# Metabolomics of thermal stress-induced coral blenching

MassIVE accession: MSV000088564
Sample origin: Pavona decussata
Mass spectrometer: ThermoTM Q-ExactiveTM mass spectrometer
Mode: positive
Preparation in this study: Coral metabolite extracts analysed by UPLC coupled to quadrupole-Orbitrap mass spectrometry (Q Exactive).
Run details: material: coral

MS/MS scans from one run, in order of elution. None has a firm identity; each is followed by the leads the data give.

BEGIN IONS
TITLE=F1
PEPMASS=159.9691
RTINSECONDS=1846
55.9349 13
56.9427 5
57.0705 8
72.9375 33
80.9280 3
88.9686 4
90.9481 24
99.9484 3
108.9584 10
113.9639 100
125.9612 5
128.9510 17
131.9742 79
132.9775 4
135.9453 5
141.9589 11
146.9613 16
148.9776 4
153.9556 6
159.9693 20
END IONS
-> Reads as inorganic or metal-containing ion. Confidence 0.80.

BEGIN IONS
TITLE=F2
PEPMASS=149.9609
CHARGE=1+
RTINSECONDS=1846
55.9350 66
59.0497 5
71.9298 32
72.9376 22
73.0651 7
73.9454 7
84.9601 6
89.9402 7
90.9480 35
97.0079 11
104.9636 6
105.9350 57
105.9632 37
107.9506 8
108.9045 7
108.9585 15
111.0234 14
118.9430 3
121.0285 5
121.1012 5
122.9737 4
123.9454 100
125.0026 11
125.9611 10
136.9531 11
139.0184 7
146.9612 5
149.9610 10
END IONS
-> Reads as inorganic or metal-containing ion. Confidence 0.80.

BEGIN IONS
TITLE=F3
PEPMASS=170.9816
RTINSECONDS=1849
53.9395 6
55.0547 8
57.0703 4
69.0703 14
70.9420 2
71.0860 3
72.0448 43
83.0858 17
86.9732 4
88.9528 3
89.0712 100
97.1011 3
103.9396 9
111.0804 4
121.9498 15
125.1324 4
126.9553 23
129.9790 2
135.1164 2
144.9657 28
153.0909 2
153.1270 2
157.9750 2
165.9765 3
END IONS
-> Reads as inorganic or metal-containing ion. This scan alone may not settle the call. Confidence 0.78.
